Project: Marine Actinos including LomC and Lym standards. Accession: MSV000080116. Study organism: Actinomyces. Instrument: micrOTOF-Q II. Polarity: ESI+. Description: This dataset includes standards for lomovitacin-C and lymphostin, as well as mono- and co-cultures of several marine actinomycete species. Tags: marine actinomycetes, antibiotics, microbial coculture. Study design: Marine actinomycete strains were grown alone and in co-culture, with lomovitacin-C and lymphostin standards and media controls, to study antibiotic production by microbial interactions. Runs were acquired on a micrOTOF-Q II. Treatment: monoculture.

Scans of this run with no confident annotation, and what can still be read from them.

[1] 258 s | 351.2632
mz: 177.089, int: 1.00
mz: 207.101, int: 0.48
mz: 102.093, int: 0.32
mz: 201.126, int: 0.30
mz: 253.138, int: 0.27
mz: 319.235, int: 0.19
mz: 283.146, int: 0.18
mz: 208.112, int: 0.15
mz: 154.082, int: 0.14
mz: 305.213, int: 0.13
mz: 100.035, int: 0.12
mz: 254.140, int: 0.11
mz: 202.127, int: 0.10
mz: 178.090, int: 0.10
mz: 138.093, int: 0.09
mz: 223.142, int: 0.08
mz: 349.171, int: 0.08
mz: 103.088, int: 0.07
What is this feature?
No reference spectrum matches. No confident formula. Neutral losses: CH4O to 319.235. Fragments with one fitting formula: 138.093 C8H12NO+, 103.088 C4H11N2O+.

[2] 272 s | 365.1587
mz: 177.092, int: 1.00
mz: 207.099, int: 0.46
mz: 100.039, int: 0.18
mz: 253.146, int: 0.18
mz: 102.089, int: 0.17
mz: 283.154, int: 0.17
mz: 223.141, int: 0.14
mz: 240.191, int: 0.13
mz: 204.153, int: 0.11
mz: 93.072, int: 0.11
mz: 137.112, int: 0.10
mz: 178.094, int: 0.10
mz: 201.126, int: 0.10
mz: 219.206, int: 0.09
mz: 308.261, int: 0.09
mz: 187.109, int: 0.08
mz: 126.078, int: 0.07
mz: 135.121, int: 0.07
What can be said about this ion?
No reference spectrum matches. No confident formula. Fragments with one fitting formula: 93.072 C7H9+.

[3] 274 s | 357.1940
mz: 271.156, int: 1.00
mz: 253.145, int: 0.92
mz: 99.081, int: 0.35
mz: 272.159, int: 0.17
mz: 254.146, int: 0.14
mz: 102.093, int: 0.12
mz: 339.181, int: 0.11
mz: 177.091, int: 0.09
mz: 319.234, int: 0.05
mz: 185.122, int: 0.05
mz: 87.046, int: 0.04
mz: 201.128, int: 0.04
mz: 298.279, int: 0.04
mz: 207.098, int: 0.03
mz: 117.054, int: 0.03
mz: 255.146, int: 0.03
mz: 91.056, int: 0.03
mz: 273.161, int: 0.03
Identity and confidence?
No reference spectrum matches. Tentative formulas, best first: C17H30N2O4P+ 0.25. Neutral losses: H2O to 339.181.

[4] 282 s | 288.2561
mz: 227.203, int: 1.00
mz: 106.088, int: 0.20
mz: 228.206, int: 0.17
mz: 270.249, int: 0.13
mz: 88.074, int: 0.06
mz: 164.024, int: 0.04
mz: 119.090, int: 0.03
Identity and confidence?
Tentatively Lauryl diethanolamide, CCCCCCCCCCCC(=O)N(CCO)CCO or a related isomer (C16H33NO3, [M+H]+). Likely class: Fatty Acyls.
Peaks: 227.203 = C14H27O2+ (C2H7NO lost); 106.088 = C4H12NO2+; 88.074 = C4H10NO+
Candidates for C16H33NO3 [M+H]+, with the chance of each: Lauryl diethanolamide, CCCCCCCCCCCC(=O)N(CCO)CCO 0.56; 2-(2-hydroxyethylamino)ethyl dodecanoate, CCCCCCCCCCCC(=O)OCCNCCO 0.07; none of these 0.37

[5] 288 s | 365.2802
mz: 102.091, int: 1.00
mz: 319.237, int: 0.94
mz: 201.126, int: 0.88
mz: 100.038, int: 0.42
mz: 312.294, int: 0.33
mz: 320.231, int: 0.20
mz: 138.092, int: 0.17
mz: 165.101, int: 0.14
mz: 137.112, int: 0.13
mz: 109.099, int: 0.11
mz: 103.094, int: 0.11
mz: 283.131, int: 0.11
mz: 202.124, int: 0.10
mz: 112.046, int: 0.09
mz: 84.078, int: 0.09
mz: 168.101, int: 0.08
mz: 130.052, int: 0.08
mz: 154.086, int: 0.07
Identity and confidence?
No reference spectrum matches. Tentative formulas, best first: C21H37N2O3+ 0.17. Neutral losses: C2H6O to 319.237.

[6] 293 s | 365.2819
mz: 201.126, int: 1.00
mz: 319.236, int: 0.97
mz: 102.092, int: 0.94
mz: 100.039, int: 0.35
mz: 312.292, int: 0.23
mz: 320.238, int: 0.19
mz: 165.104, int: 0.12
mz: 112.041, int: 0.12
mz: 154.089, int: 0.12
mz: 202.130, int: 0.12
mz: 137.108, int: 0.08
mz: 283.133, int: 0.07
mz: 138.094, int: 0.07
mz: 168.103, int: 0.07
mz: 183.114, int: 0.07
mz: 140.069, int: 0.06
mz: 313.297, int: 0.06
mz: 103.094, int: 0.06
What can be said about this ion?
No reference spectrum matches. Tentative formulas, best first: C21H37N2O3+ 0.52. Top candidate: [M+H]+ of C21H36N2O3. Assuming C21H37N2O3+: main product ions: 319.236 C19H31N2O2+, 201.126 C9H17N2O3+, 183.114 C9H15N2O2+, 168.103 C9H14NO2+, 165.104 C9H13N2O+, 140.069 C7H10NO2+, 137.108 C8H13N2+, 112.041 C5H6NO2+, 102.092 C5H12NO+, 100.039 C4H6NO2+. Neutral losses: C2H6O to 319.236.

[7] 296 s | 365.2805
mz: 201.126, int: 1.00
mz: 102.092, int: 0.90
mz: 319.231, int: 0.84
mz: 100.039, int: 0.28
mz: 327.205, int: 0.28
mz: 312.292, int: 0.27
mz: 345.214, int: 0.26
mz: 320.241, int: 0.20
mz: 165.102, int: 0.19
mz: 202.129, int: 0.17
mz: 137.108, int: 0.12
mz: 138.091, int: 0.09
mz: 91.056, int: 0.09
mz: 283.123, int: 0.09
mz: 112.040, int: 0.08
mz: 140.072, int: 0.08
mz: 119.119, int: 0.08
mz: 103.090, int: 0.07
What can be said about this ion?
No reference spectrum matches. Tentative formulas, best first: C21H37N2O3+ 0.26. Fragments with one fitting formula: 140.072 C7H10NO2+, 119.119 C5H15N2O+, 112.040 C5H6NO2+.

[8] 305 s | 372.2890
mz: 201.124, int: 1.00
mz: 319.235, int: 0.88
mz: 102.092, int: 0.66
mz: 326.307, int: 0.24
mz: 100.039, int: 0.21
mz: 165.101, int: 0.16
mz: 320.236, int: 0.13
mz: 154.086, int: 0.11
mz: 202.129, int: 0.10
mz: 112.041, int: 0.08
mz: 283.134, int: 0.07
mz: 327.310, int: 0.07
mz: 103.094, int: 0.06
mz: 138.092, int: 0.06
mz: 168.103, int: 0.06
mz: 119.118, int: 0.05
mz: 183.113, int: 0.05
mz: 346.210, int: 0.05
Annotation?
Tentative composition C19H38N3O4+.
Peaks: 319.235 = C19H31N2O2+ (2 H2O + NH3 lost); 201.124 = C9H17N2O3+; 183.113 = C9H15N2O2+; 168.103 = C9H14NO2+; 165.101 = C9H13N2O+; 154.086 = C8H12NO2+; 138.092 = C8H12NO+; 119.118 = C5H15N2O+; 112.041 = C5H6NO2+; 102.092 = C5H12NO+; 100.039 = C4H6NO2+

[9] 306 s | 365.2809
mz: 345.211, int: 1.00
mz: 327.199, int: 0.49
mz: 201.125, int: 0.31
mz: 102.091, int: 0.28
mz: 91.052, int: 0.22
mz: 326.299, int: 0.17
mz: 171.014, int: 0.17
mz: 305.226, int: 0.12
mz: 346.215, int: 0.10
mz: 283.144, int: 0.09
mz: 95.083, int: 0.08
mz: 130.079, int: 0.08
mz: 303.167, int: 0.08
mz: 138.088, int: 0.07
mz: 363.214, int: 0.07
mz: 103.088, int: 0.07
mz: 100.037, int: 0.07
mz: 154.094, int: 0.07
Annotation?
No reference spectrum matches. No confident formula. Fragments with one fitting formula: 103.088 C4H11N2O+.

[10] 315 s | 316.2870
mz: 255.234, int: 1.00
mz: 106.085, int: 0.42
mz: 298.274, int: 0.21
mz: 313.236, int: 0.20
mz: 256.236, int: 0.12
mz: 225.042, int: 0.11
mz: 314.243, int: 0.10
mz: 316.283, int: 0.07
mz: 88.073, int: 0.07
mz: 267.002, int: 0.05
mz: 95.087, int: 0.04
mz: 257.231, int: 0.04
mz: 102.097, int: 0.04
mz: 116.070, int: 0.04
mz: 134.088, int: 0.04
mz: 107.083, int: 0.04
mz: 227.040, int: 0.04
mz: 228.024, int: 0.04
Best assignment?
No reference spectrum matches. Tentative formulas, best first: C18H38NO3+ 0.83. Top candidate: [M+H]+ of C18H37NO3. Assuming C18H38NO3+: main product ions: 298.274 C18H36NO2+, 255.234 C16H31O2+, 116.070 C5H10NO2+, 106.085 C4H12NO2+, 95.087 C7H11+. Neutral losses: H2O to 298.274.

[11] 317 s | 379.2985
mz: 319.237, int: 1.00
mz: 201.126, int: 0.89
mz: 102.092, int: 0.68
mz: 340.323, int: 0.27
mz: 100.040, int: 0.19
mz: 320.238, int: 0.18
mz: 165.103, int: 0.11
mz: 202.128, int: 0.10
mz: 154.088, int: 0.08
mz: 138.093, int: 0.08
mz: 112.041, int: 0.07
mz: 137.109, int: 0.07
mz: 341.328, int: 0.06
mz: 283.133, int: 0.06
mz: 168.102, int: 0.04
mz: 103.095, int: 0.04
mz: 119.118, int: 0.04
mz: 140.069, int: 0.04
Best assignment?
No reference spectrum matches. Tentative formulas, best first: C22H39N2O3+ 0.54. Top candidate: [M+H]+ of C22H38N2O3. Assuming C22H39N2O3+: fragments: 319.237 C19H31N2O2+, 168.102 C9H14NO2+, 165.103 C9H13N2O+, 154.088 C8H12NO2+, 138.093 C8H12NO+, 137.109 C8H13N2+, 112.041 C5H6NO2+, 102.092 C5H12NO+, 100.040 C4H6NO2+.

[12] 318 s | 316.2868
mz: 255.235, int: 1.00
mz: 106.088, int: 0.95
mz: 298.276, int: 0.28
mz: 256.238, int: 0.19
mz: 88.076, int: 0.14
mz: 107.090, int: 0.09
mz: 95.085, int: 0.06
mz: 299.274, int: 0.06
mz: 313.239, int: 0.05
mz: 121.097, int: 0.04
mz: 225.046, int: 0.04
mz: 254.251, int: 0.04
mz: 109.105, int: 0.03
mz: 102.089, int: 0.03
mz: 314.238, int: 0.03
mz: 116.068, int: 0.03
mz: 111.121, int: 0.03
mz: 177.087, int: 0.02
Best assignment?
[M+H]+ of C18H37NO3; probably N,N-bis(2-hydroxyethyl)tetradecanamide, CCCCCCCCCCCCCC(=O)N(CCO)CCO or a near isomer. Likely class: Fatty Acyls.
Peaks: 298.276 = C18H36NO2+ (H2O lost); 255.235 = C16H31O2+ (C2H7NO lost); 106.088 = C4H12NO2+; 95.085 = C7H11+; 88.076 = C4H10NO+
Candidates for C18H37NO3 [M+H]+, with the chance of each: N,N-bis(2-hydroxyethyl)tetradecanamide, CCCCCCCCCCCCCC(=O)N(CCO)CCO 0.73; none of these 0.27

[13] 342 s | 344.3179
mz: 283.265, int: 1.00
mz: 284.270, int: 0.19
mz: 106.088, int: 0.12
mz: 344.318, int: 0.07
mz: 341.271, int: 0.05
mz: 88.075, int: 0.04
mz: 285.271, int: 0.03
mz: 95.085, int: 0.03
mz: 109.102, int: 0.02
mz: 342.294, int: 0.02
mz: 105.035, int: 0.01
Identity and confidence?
Tentatively N,N-bis(2-hydroxyethyl)hexadecanamide, CCCCCCCCCCCCCCCC(=O)N(CCO)CCO or a related isomer (C20H41NO3, [M+H]+). Likely class: Fatty Acyls.
Peaks: 344.318 = C20H42NO3+ precursor; 283.265 = C18H35O2+ (C2H7NO lost); 106.088 = C4H12NO2+
Candidates for C20H41NO3 [M+H]+, with the chance of each: N,N-bis(2-hydroxyethyl)hexadecanamide, CCCCCCCCCCCCCCCC(=O)N(CCO)CCO 0.23; 2-(2-hydroxyethylamino)ethyl hexadecanoate, CCCCCCCCCCCCCCCC(=O)OCCNCCO (in silico) 0.05; none of these 0.72

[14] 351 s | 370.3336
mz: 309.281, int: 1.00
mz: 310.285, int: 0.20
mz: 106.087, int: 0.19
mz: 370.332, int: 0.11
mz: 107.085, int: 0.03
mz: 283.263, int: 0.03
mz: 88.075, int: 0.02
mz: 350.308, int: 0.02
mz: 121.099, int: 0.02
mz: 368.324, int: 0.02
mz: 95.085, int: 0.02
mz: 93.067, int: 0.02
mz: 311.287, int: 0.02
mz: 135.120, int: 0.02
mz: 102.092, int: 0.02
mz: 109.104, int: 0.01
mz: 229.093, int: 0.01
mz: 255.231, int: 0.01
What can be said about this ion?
A weak lead: FA 18:1 amide of diethanolamine, C22H43NO3, [M+H]+.
Peaks: 309.281 = C20H37O2+ (C2H7NO lost); 106.087 = C4H12NO2+

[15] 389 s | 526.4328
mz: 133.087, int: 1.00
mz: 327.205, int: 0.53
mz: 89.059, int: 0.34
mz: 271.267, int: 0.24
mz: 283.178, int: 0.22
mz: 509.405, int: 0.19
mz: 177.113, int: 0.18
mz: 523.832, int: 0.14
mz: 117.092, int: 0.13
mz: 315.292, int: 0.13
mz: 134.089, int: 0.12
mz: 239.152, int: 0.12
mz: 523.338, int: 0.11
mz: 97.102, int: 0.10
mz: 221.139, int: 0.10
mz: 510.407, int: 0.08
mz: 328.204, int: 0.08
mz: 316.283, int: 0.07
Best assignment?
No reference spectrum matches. No confident formula. Neutral losses: NH3 to 509.405. Fragments with one fitting formula: 97.102 C7H13+, 89.059 C4H9O2+. Possible markers: 89.059 (polyethylene glycol unit).

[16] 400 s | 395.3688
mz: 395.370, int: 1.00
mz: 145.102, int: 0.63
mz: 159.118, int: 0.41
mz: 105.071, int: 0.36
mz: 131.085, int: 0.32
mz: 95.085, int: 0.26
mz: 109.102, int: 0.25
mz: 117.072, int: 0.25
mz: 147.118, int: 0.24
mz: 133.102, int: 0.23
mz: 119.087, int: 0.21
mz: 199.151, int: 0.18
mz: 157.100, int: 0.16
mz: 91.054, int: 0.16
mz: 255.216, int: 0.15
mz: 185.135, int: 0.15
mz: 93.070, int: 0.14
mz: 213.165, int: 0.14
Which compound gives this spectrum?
Tentative composition C29H47+. Likely class: Steroids and steroid derivatives.
Peaks: 395.370 = C29H47+ precursor; 213.165 = C16H21+; 159.118 = C12H15+; 157.100 = C12H13+; 147.118 = C11H15+; 145.102 = C11H13+; 133.102 = C10H13+; 131.085 = C10H11+; 119.087 = C9H11+; 109.102 = C8H13+; 105.071 = C8H9+; 95.085 = C7H11+; 93.070 = C7H9+; 91.054 = C7H7+
Candidates, with the chance of each: Ikshusterol, CCC(CCC(C)C1CCC2C3C(O)C=C4CC(O)CCC4(C)C3CCC12C)C(C)C as [M+H-2H2O]+ 0.19; Stigmast-4-ene-3,6-diol, CCC(CCC(C)C1CCC2C3CC(O)C4=CC(O)CCC4(C)C3CCC12C)C(C)C as [M+H-2H2O]+ 0.04; CCC(CCC(C)C1CCC2C3C=CC4=CC=CCC4(C)C3CCC12C)C(C)C as [M+H]+ 0.04; none of these 0.73

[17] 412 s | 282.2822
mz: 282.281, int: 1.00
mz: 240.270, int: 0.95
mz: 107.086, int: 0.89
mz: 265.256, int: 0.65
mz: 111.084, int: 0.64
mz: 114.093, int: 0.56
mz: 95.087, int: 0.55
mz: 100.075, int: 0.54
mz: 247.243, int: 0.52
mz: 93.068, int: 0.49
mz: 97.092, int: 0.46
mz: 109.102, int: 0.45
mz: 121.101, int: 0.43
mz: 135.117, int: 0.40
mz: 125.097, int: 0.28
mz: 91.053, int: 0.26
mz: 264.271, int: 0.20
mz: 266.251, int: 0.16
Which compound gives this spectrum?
Tentative composition C18H36NO+.
Peaks: 282.281 = C18H36NO+ precursor; 266.251 = C17H32NO+ (CH4 lost); 265.256 = C18H33O+ (NH3 lost); 264.271 = C18H34N+ (H2O lost); 247.243 = C18H31+ (H2O + NH3 lost); 240.270 = C16H34N+ (C2H2O lost); 135.117 = C10H15+; 125.097 = C8H13O+; 121.101 = C9H13+; 114.093 = C6H12NO+; 109.102 = C8H13+; 107.086 = C8H11+; 100.075 = C5H10NO+; 95.087 = C7H11+; 93.068 = C7H9+; 91.053 = C7H7+

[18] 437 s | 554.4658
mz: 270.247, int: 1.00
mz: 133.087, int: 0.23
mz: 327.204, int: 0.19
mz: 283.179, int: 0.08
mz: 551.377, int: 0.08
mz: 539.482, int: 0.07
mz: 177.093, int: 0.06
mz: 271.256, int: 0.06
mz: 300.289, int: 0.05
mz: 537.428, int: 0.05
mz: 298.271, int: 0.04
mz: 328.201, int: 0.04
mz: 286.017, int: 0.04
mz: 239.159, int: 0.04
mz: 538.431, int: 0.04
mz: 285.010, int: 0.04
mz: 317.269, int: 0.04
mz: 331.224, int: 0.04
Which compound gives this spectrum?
Reads as siloxane background ion. A better scan would help confirm this.

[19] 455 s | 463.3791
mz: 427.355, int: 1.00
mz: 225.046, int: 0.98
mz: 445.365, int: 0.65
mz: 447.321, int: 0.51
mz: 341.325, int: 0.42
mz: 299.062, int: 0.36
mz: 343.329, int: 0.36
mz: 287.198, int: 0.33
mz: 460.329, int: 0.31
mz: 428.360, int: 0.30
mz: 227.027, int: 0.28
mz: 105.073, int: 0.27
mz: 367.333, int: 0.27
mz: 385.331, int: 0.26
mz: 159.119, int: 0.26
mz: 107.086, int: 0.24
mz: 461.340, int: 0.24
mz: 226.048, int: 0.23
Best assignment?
Tentative composition C29H51O4+. Some main peaks are unassigned, so the spectrum may be mixed.

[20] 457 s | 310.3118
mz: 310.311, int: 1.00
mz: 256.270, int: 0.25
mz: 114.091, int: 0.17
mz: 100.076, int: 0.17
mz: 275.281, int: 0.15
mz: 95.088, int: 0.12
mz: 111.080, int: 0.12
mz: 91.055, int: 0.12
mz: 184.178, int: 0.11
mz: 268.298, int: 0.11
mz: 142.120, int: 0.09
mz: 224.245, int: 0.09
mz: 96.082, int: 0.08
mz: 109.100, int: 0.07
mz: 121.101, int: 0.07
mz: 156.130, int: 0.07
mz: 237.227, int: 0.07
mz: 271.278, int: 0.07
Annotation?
Tentative composition C20H40NO+. A better scan would help confirm this.

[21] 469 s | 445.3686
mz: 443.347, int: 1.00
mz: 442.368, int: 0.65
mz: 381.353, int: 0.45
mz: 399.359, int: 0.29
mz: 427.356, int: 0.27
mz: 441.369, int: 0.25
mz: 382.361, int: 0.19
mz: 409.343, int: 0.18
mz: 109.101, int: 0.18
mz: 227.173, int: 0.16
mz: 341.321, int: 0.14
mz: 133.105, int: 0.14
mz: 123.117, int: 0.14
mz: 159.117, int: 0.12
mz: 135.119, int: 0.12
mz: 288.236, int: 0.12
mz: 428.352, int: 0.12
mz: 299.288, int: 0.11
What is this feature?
Tentative composition C29H49O3+. Some main peaks are unassigned, so the spectrum may be mixed.

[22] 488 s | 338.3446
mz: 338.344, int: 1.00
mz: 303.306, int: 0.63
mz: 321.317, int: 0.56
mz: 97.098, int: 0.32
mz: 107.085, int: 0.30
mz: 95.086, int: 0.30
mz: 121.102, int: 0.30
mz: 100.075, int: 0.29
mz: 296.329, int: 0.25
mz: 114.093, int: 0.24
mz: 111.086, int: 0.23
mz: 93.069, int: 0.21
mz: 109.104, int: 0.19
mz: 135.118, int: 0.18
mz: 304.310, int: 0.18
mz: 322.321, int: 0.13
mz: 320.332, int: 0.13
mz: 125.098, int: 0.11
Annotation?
A weak lead: FA 22:1 amide, C22H43NO, [M+H]+.
Peaks: 338.344 = C22H44NO+ precursor; 321.317 = C22H41O+ (NH3 lost); 320.332 = C22H42N+ (H2O lost); 303.306 = C22H39+ (H2O + NH3 lost); 296.329 = C20H42N+ (C2H2O lost); 135.118 = C10H15+; 121.102 = C9H13+; 114.093 = C6H12NO+; 107.085 = C8H11+; 100.075 = C5H10NO+; 95.086 = C7H11+; 93.069 = C7H9+

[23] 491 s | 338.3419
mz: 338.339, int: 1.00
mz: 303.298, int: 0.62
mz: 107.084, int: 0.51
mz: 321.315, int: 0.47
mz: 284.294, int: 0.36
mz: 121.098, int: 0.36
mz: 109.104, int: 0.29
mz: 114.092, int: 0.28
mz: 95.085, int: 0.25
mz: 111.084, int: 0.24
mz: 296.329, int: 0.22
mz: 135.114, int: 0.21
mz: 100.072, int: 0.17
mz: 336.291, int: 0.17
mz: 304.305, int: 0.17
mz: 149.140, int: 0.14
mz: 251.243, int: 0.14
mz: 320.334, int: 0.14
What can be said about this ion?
Tentative composition C22H44NO+.

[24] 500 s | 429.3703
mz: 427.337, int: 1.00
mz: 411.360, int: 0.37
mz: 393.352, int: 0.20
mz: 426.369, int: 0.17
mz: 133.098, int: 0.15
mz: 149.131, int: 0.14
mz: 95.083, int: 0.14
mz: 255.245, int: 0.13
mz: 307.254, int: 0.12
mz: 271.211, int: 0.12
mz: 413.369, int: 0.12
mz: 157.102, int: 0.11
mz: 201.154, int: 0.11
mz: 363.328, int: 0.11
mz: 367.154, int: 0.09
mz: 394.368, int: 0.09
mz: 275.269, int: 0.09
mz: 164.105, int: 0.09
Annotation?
Composition C29H49O2+; not identified further. A better scan would help confirm this.

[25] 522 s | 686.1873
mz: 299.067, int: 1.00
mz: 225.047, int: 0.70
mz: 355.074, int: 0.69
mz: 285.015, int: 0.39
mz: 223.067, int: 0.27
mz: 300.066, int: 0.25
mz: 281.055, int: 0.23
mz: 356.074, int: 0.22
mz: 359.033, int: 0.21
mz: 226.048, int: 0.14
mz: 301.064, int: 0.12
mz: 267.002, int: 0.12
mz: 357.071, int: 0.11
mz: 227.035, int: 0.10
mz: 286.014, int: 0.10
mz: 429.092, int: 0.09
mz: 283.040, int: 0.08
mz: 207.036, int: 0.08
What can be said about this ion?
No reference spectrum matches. Tentative formulas, best first: C29H37NO16P+ 0.36.

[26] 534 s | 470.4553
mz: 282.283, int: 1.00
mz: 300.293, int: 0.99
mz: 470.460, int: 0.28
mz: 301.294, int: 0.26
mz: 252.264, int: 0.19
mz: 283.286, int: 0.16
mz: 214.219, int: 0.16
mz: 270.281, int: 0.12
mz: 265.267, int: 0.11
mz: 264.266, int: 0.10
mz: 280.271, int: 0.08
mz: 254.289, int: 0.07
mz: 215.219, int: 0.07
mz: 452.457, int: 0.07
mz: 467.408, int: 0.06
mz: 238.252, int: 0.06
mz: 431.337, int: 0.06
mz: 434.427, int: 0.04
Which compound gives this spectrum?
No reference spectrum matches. Tentative formulas, best first: C29H60NO3+ 0.18.

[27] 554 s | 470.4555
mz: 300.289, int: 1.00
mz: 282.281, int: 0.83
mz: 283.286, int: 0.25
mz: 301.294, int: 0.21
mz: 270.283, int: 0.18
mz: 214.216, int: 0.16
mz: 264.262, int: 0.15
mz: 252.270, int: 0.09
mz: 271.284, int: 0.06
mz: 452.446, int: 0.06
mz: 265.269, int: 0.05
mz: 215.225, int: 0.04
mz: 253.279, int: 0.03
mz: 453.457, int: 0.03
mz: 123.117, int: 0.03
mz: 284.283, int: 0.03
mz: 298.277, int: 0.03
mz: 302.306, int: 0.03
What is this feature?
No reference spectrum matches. Tentative formulas, best first: C29H60NO3+ 0.57. Top candidate: [M+H]+ of C29H59NO3. Assuming C29H60NO3+: fragments: 452.446 C29H58NO2+, 300.289 C18H38NO2+, 282.281 C18H36NO+, 252.270 C17H34N+, 214.216 C13H28NO+.
